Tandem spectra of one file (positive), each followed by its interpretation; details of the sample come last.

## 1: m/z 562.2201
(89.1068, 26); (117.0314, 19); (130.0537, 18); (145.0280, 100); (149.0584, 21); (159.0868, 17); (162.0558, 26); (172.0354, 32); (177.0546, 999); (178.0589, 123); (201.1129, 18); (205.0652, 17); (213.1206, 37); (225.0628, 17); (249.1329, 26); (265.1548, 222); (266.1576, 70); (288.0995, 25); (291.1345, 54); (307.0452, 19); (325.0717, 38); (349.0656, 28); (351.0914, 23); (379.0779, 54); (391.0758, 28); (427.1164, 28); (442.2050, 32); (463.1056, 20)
Fragment formulas: 291.1345 C15H19N2O4+, 265.1548 C14H21N2O3+, 177.0546 C10H9O3+, 145.0280 C9H5O2+. C27H36N3O8S+; most likely C27H35N3O8S as [M+H]+. No structure assigned. Class: Cinnamic acids and derivatives. (p = 0.82). It comes off at 3.5 min.
Ranked candidates for C27H35N3O8S [M+H]+: COc1cc(C=CC(=O)NCCCCNC(=O)CC(SCC(N)C(=O)O)c2ccc(O)c(OC)c2)ccc1O (in silico) 0.17 | something else 0.83

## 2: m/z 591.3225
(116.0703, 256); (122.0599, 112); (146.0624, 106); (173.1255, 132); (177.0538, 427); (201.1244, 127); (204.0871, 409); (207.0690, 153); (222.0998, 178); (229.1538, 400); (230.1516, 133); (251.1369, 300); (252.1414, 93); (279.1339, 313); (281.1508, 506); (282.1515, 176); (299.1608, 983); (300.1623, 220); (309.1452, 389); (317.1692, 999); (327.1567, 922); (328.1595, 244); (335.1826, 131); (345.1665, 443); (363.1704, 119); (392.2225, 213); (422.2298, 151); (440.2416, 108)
Assigned ions: 317.1692 C14H25N2O6+, 299.1608 C14H23N2O5+, 281.1508 C14H21N2O4+. C26H47N4O11+; most likely C26H46N4O11 as [M+H]+. No structure assigned. (p = 0.73). It comes off at 3.6 min.

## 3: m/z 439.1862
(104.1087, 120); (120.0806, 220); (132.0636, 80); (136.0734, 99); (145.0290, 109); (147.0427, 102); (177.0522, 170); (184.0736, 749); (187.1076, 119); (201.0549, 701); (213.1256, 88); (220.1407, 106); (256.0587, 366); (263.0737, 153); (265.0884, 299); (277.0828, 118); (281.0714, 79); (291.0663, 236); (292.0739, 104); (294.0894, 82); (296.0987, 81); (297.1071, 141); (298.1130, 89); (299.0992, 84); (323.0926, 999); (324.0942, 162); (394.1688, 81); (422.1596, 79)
By mass alone: 120.0806 C8H10N+. No confident formula. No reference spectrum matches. It comes off at 3.6 min.

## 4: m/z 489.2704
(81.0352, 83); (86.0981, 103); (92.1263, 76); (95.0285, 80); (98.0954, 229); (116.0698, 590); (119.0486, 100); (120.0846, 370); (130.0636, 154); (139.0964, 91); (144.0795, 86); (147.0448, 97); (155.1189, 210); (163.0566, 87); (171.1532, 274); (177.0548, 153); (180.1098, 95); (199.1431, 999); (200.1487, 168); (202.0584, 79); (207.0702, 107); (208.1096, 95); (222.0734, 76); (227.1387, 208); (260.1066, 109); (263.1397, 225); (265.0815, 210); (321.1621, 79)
Fragment formulas: 199.1431 C10H19N2O2+, 116.0698 C5H10NO2+. Ion formula probably C25H37N4O6+. (p = 0.55). It comes off at 3.6 min.

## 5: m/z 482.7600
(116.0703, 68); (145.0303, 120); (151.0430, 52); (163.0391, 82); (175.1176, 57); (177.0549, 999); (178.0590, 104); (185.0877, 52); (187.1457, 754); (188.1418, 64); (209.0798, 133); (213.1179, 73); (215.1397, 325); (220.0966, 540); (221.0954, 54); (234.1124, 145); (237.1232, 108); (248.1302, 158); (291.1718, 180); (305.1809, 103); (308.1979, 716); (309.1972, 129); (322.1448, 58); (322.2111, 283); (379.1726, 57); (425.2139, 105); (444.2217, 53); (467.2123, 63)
By mass alone: 116.0703 C5H10NO2+. No confident formula. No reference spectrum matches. It comes off at 3.6 min.

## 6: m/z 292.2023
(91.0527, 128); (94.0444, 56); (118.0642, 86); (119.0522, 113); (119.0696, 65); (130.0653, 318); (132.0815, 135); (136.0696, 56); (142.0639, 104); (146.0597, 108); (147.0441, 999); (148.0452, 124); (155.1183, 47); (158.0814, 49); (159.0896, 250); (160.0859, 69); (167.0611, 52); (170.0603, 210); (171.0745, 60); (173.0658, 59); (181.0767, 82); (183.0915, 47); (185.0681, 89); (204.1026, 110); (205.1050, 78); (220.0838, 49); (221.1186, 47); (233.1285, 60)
Ion formula probably C16H26N3O2+. May be an in-source fragment. (p = 0.51). It comes off at 3.6 min.

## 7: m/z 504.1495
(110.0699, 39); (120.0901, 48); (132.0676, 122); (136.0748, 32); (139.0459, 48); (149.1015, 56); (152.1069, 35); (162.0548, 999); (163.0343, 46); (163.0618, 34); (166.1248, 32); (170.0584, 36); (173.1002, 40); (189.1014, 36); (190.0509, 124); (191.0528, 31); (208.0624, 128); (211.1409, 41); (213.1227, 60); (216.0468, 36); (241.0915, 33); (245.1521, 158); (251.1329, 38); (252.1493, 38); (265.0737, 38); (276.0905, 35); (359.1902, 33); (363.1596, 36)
Ion formula probably C24H26NO11+. A better scan would help confirm this. (p = 0.79). It comes off at 3.6 min.

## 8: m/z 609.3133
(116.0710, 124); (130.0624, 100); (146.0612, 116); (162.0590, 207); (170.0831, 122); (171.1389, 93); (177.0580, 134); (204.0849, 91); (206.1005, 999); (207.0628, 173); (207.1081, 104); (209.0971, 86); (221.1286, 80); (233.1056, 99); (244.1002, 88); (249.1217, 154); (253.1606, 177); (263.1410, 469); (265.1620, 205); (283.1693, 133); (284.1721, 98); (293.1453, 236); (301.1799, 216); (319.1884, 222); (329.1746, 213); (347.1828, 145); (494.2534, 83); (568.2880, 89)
C29H45N4O10+; most likely C29H44N4O10 as [M+H]+. No structure assigned. A better scan would help confirm this. (p = 0.83). It comes off at 3.7 min.

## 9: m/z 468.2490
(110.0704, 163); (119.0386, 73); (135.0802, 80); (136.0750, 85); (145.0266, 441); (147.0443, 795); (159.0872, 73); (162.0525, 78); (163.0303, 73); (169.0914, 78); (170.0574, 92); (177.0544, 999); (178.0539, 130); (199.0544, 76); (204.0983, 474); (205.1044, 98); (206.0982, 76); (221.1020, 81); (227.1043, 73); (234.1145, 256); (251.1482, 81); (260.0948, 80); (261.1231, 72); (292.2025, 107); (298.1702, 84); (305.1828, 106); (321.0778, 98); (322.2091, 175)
Fragment formulas: 292.2025 C16H26N3O2+, 204.0983 C7H14N3O4+, 177.0544 C10H9O3+, 147.0443 C9H7O2+, 136.0750 C8H10NO+, 110.0704 C5H8N3+. [M+H]+ of C26H33N3O5; a weak lead is COc1cc(C=CC(=O)NCCCCNCCCNC(=O)C=Cc2ccc(O)cc2)ccc1O or something close to it. (p = 0.52). It comes off at 3.7 min.
Ranked candidates for C26H33N3O5 [M+H]+: COc1cc(C=CC(=O)NCCCCNCCCNC(=O)C=Cc2ccc(O)cc2)ccc1O 0.06 | COc1cc(C=CC(=O)NCCCNCCCCNC(=O)C=Cc2ccc(O)cc2)ccc1O 0.05 | COc1cc(C=CC(=O)N(CCCCN)CCCNC(=O)C=Cc2ccc(O)cc2)ccc1O 0.04 | COc1cc(C=CC(=O)N(CCCN)CCCCNC(=O)C=Cc2ccc(O)cc2)ccc1O 0.04 | COc1cc(C=CC(=O)NCCCN(CCCCN)C(=O)C=Cc2ccc(O)cc2)ccc1O 0.03 | something else 0.78

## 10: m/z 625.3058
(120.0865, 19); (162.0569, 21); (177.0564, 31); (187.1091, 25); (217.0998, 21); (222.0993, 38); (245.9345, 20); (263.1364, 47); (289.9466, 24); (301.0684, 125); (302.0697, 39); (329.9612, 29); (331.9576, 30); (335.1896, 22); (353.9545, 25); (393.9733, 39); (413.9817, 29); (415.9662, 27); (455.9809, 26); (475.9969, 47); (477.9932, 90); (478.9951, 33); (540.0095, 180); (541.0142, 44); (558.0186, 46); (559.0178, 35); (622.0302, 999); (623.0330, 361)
C29H45N4O11+; most likely C29H44N4O11 as [M+H]+. No structure assigned. Some main peaks are unassigned, so the spectrum may be mixed. It comes off at 3.7 min.

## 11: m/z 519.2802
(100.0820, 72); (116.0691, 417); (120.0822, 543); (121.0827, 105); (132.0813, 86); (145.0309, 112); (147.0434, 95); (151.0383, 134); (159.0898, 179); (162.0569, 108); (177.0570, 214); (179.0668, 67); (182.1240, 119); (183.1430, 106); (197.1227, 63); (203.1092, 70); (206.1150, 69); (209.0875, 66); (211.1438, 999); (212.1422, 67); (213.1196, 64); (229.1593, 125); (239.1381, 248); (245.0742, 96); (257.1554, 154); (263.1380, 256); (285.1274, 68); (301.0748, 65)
Peaks explained: 263.1380 C14H19N2O3+, 239.1381 C12H19N2O3+, 211.1438 C11H19N2O2+, 151.0383 C8H7O3+. Ion formula probably C26H39N4O7+. (p = 0.53). It comes off at 3.8 min.

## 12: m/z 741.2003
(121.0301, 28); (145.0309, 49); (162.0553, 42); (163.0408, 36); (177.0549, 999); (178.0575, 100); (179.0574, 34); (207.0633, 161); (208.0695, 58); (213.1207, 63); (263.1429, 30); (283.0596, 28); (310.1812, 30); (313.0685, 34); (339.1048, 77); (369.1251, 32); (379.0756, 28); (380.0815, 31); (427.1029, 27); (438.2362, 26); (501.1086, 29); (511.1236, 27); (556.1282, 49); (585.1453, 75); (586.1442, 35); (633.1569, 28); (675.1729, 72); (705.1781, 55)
C36H37O17+; most likely C36H36O17 as [M+H]+. No structure assigned. A better scan would help confirm this. (p = 0.73). It comes off at 3.8 min.

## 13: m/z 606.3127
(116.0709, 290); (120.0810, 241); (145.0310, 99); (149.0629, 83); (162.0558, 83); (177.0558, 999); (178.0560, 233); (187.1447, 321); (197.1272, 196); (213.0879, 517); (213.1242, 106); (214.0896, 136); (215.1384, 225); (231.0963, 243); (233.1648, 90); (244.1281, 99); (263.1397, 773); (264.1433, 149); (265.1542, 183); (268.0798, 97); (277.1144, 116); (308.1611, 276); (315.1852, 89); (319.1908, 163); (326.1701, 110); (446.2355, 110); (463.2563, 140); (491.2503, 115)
C29H44N5O9+; most likely C29H43N5O9 as [M+H]+. No structure assigned. A better scan would help confirm this. (p = 0.92). It comes off at 3.8 min.

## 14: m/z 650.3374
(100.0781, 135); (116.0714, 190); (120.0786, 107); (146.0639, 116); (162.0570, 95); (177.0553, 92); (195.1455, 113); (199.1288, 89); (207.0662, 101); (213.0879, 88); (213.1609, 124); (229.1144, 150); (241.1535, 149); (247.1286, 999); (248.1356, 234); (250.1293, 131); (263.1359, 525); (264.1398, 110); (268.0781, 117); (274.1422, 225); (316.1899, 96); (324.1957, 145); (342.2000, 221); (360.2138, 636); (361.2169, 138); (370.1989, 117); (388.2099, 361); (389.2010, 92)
Peaks explained: 248.1356 C8H18N5O4+, 247.1286 C10H19N2O5+. C31H48N5O10+; most likely C31H47N5O10 as [M+H]+. No structure assigned. (p = 0.76). It comes off at 3.8 min.

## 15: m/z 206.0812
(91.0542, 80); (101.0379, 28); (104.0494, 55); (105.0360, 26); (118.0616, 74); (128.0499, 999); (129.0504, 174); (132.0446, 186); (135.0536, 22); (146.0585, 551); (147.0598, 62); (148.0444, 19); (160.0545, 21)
Peaks explained: 132.0446 C8H6NO+, 128.0499 C9H6N+, 91.0542 C7H7+. Tentatively Methyl oxindole-3-acetate, COC(=O)CC1C(=O)Nc2ccccc21 (C11H11NO3, [M+H]+). Class: Indoles and derivatives. (p = 0.67). It comes off at 3.8 min.
Ranked candidates for C11H11NO3 [M+H]+: Methyl oxindole-3-acetate, COC(=O)CC1C(=O)Nc2ccccc21 0.67 | 2-(4-oxo-2,3-dihydro-1H-quinolin-2-yl)acetic acid, O=C(O)CC1CC(=O)c2ccccc2N1 0.04 | something else 0.29

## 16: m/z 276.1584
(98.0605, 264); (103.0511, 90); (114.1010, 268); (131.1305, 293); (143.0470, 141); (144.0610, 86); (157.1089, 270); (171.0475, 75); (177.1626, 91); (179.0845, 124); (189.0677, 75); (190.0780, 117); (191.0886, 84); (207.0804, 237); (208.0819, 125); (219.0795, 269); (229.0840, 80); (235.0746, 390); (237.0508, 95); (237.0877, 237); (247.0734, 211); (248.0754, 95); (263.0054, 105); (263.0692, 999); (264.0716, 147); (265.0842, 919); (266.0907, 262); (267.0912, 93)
By mass alone: 98.0605 C5H8NO+. No confident formula. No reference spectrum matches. It comes off at 3.9 min.

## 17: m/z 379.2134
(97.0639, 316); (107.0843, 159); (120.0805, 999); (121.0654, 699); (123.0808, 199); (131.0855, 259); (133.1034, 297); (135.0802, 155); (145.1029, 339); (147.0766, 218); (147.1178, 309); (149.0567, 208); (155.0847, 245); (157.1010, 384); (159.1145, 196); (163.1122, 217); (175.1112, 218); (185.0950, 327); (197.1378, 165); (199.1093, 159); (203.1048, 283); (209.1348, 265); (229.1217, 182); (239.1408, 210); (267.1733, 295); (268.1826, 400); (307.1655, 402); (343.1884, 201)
By mass alone: 157.1010 C12H13+, 121.0654 C8H9O+, 120.0805 C8H10N+. No confident formula. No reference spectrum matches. It comes off at 3.9 min.

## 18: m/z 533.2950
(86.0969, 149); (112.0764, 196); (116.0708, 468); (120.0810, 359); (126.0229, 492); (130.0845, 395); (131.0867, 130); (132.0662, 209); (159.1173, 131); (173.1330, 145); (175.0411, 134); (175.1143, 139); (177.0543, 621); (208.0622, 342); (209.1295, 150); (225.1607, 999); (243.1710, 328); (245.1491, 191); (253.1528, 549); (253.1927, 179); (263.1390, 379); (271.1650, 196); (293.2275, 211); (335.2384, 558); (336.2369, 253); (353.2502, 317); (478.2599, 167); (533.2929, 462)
By mass alone: 132.0662 C5H10NO3+, 120.0810 C8H10N+, 116.0708 C5H10NO2+. No confident formula. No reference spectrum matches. It comes off at 3.9 min.

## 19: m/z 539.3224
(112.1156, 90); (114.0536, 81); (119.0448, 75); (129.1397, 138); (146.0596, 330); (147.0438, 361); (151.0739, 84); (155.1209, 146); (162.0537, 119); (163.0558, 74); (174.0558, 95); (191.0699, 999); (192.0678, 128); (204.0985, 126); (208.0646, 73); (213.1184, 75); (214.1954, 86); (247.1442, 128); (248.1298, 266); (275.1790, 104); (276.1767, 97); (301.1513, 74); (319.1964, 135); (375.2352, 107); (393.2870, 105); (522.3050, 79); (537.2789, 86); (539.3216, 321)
C30H43N4O5+; most likely C30H42N4O5 as [M+H]+. No structure assigned. A better scan would help confirm this. (p = 0.90). It comes off at 3.9 min.
Ranked candidates for C30H42N4O5 [M+H]+: COc1ccc(C=CC(=O)N2CCCCNCCCNC(c3ccc(O)cc3)CC(=O)NCCC2)cc1OC (in silico) 0.11 | something else 0.89

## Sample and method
Source: Mus musculus
Mass spectrometer: maXis
Preparation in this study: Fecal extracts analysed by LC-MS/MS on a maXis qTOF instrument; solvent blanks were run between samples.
Method: maXis qTOF, LC-MS/MS
Treatment: antibiotics (ampicillin, vancomycin, neomycin, metronidazole) and bile acid gavage
Material: feces
Time: 24 hours
Study: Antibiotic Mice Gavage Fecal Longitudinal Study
